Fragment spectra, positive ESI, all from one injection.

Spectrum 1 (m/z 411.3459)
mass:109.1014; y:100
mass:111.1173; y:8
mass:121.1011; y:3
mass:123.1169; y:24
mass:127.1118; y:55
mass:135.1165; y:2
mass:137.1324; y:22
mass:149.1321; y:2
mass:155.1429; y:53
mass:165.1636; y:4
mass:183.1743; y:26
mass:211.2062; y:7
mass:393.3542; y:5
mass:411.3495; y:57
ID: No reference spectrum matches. Formula: undetermined. By mass alone: 137.1324 C10H17+, 127.1118 C8H15O+, 123.1169 C9H15+, 111.1173 C8H15+, 109.1014 C8H13+. Retention 467 s.

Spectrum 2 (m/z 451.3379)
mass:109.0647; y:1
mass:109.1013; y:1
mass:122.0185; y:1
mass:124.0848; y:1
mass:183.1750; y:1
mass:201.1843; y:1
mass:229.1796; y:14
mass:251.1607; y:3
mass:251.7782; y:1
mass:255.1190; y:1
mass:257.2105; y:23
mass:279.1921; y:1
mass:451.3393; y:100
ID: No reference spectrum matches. Formula: undetermined. By mass alone: 109.1013 C8H13+, 109.0647 C7H9O+. Retention 467 s.

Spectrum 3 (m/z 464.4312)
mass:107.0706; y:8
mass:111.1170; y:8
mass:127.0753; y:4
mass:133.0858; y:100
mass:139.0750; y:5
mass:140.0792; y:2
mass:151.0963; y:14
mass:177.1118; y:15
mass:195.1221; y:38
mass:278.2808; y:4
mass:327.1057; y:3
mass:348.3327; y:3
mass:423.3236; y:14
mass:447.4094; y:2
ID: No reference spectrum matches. Formula: undetermined. By mass alone: 111.1170 C8H15+, 107.0706 C4H11O3+. Retention 468 s.

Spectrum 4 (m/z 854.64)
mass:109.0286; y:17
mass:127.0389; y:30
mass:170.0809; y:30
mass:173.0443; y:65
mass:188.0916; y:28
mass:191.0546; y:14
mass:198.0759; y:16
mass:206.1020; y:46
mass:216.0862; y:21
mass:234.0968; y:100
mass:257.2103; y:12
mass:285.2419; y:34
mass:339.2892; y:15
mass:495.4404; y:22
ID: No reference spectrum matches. Formula: undetermined. By mass alone: 127.0389 C6H7O3+, 109.0286 C6H5O2+. Retention 468 s.

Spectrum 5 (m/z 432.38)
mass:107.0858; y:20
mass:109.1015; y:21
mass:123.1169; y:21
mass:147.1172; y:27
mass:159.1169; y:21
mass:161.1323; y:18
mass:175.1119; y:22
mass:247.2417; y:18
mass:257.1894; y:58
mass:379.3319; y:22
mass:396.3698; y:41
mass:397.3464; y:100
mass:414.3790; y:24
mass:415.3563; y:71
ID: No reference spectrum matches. Formula: undetermined. By mass alone: 161.1323 C12H17+, 159.1169 C12H15+, 147.1172 C11H15+, 123.1169 C9H15+, 109.1015 C8H13+, 107.0858 C8H11+. Retention 468 s.

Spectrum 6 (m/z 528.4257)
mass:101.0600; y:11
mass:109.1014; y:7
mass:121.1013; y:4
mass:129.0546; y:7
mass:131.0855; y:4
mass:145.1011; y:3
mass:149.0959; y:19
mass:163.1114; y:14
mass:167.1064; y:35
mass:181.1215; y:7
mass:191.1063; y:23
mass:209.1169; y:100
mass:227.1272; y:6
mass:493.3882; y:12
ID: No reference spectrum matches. Formula: undetermined. By mass alone: 129.0546 C6H9O3+, 109.1014 C8H13+, 101.0600 C5H9O2+. Retention 469 s.

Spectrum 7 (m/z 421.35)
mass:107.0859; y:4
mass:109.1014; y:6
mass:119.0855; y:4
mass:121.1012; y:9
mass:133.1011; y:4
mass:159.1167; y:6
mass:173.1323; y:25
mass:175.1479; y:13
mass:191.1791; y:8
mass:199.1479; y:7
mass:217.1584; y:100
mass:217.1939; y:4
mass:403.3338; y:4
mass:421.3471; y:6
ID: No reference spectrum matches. Formula: undetermined. By mass alone: 173.1323 C13H17+, 159.1167 C12H15+, 109.1014 C8H13+. Retention 470 s.

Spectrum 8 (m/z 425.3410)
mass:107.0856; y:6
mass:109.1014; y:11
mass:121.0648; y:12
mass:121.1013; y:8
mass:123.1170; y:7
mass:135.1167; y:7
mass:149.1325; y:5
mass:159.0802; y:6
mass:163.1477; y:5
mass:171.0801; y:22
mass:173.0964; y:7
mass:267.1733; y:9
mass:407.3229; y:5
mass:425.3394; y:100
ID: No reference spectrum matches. Formula: undetermined. By mass alone: 163.1477 C12H19+, 149.1325 C11H17+, 135.1167 C10H15+, 123.1170 C9H15+, 121.0648 C8H9O+, 109.1014 C8H13+, 107.0856 C8H11+. Retention 471 s.

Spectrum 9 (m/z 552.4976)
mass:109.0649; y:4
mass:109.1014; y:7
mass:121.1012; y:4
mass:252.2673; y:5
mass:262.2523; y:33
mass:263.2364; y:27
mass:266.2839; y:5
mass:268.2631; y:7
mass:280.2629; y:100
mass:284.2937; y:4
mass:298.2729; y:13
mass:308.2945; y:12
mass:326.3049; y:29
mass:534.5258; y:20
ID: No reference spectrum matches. Formula: undetermined. By mass alone: 109.1014 C8H13+. Retention 472 s.

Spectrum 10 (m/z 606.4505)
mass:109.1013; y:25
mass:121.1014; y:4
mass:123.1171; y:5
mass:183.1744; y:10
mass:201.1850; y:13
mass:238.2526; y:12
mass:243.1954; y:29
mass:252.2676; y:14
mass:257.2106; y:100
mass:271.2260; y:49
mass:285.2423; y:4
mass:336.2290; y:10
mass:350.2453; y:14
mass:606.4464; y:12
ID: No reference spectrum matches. Formula: undetermined. By mass alone: 109.1013 C8H13+. Retention 474 s.

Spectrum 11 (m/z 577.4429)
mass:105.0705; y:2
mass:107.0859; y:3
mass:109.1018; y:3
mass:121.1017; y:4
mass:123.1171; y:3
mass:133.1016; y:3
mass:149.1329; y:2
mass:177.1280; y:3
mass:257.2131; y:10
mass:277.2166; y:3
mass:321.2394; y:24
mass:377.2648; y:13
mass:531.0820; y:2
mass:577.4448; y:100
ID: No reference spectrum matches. Formula: undetermined. By mass alone: 149.1329 C11H17+, 133.1016 C10H13+, 123.1171 C9H15+, 109.1018 C8H13+, 107.0859 C8H11+, 105.0705 C8H9+. Retention 474 s.

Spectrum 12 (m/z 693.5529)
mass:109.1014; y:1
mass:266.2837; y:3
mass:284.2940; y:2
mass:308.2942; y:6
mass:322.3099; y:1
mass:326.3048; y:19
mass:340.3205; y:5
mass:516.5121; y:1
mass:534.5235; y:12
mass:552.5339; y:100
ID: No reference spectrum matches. Formula: undetermined. Retention 475 s.

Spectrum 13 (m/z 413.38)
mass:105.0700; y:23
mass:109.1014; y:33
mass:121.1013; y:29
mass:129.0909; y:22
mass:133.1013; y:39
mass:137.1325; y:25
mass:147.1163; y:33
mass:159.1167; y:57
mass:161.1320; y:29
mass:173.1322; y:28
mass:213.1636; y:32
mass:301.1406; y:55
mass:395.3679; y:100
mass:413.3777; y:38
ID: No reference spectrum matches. Formula: undetermined. By mass alone: 173.1322 C13H17+, 161.1320 C12H17+, 159.1167 C12H15+, 147.1163 C11H15+, 137.1325 C10H17+, 133.1013 C10H13+, 109.1014 C8H13+, 105.0700 C8H9+. Retention 477 s.

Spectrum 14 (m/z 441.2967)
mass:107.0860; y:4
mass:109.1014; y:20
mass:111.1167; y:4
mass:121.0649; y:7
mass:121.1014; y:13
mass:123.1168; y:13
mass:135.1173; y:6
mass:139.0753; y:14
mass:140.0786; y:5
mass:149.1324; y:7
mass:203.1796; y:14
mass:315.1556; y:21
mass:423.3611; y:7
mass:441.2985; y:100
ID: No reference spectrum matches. Formula: undetermined. By mass alone: 149.1324 C11H17+, 135.1173 C10H15+, 123.1168 C9H15+, 121.0649 C8H9O+, 111.1167 C8H15+, 109.1014 C8H13+, 107.0860 C8H11+. Retention 479 s.

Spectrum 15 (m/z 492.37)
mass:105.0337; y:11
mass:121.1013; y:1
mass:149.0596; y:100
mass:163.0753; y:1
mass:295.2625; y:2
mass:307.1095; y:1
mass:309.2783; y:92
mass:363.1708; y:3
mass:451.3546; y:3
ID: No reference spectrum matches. Formula: undetermined. Retention 479 s.

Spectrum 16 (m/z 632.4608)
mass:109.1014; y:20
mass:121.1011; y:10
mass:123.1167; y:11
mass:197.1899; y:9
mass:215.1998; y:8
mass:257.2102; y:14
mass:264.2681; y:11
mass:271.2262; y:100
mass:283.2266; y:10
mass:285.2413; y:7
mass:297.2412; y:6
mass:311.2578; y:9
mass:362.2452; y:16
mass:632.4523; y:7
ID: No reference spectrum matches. Formula: undetermined. By mass alone: 123.1167 C9H15+, 109.1014 C8H13+. Retention 480 s.

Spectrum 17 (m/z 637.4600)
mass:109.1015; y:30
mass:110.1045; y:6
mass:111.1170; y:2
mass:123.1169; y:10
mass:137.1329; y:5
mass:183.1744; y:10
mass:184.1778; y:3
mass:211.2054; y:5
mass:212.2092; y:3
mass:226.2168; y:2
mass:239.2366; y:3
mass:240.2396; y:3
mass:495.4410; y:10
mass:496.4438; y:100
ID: Best ion formula, uncertain: C33H67NO8P+. What was isolated is the M+1 isotope of that ion. Retention 481 s.

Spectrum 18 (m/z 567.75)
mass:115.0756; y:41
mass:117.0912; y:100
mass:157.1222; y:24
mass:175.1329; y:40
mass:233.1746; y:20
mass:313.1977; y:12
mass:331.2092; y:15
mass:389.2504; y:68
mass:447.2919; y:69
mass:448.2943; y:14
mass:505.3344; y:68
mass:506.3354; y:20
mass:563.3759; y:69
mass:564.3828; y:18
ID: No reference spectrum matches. Formula: undetermined. By mass alone: 157.1222 C9H17O2+, 117.0912 C6H13O2+, 115.0756 C6H11O2+. Retention 481 s.

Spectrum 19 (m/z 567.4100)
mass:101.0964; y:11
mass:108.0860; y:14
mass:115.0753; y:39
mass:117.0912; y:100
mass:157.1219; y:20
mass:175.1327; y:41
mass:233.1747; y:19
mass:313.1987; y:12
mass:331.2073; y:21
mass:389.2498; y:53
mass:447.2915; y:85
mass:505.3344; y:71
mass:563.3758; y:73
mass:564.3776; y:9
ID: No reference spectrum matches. Formula: undetermined. By mass alone: 117.0912 C6H13O2+, 115.0753 C6H11O2+, 101.0964 C6H13O+. Retention 482 s.

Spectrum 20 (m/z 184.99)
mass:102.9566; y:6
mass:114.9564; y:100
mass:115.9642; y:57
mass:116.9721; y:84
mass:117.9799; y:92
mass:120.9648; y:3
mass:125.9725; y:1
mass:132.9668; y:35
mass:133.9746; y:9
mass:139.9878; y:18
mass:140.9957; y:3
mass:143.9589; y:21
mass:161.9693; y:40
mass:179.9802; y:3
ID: Likely inorganic or metal-containing ion. Confidence 0.80. Retention 485 s.

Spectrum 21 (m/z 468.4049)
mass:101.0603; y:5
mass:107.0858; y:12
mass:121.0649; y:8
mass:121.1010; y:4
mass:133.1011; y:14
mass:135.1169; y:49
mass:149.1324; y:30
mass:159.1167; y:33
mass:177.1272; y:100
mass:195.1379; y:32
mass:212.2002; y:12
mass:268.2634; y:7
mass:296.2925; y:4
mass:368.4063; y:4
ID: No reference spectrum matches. Formula: undetermined. By mass alone: 159.1167 C12H15+, 149.1324 C11H17+, 135.1169 C10H15+, 133.1011 C10H13+, 121.0649 C8H9O+, 107.0858 C8H11+. Retention 486 s.

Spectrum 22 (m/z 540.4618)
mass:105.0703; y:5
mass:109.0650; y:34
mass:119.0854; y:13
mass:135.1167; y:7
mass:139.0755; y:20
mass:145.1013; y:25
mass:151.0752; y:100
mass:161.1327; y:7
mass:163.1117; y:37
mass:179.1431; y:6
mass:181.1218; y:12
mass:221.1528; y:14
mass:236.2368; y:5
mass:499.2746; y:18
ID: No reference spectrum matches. Formula: undetermined. By mass alone: 163.1117 C11H15O+, 161.1327 C12H17+, 145.1013 C11H13+, 135.1167 C10H15+, 119.0854 C9H11+, 109.0650 C7H9O+, 105.0703 C8H9+. Retention 488 s.

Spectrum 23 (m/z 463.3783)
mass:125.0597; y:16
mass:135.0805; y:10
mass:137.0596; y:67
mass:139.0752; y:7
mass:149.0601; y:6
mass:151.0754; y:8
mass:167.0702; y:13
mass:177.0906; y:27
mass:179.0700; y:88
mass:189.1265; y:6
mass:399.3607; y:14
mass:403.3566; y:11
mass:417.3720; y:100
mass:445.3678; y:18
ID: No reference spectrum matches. Formula: undetermined. By mass alone: 135.0805 C9H11O+, 125.0597 C7H9O2+. Retention 489 s.

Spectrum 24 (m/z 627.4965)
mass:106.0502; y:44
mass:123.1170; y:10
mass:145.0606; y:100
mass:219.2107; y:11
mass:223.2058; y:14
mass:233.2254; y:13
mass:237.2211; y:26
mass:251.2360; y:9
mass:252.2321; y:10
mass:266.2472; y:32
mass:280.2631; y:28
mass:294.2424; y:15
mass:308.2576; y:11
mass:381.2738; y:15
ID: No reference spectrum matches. Formula: undetermined. By mass alone: 145.0606 C5H9N2O3+, 123.1170 C9H15+, 106.0502 C3H8NO3+. Retention 490 s.

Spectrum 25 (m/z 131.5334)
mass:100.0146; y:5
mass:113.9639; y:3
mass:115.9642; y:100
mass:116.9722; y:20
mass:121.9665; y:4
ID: Likely inorganic or metal-containing ion. Confidence 0.80. Retention 490 s.

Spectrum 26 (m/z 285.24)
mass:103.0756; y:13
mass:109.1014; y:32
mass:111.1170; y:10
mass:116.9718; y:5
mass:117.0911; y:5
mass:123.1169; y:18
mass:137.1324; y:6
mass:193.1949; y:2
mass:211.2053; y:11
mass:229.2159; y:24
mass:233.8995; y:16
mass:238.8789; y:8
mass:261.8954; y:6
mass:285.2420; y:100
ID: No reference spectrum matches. Formula: undetermined. Retention 492 s.

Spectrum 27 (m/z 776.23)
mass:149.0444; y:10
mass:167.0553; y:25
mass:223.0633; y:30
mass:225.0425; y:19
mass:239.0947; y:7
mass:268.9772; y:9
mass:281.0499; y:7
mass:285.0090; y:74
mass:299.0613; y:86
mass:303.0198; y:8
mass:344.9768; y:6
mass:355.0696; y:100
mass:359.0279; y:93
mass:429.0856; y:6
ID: Likely siloxane background ion. Confidence 0.95. Retention 494 s.

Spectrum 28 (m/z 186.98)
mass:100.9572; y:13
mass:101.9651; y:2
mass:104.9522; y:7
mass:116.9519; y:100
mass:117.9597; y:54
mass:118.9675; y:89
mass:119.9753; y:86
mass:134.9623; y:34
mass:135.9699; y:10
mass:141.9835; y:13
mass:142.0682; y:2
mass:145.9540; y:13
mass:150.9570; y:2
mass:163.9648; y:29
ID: Likely inorganic or metal-containing ion. Confidence 0.80. Retention 494 s.

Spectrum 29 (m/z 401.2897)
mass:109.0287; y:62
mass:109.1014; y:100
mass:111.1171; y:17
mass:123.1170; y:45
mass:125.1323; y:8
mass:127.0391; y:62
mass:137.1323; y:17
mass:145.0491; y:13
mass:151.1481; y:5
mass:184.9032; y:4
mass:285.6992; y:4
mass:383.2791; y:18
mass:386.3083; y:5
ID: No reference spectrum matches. Formula: undetermined. By mass alone: 151.1481 C11H19+, 137.1323 C10H17+, 127.0391 C6H7O3+, 125.1323 C9H17+, 123.1170 C9H15+, 111.1171 C8H15+, 109.1014 C8H13+, 109.0287 C6H5O2+. Retention 496 s.

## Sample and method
Listed for the study as a whole: Homo sapiens, Felis catus
MS platform: qExactive
Preparation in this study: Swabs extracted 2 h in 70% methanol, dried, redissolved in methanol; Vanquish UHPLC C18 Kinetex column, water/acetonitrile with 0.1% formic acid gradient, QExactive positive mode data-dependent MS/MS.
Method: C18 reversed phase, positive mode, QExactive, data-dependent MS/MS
Extract: 70% methanol swab extract
Data set: Fermentation Festival Samples GNPS
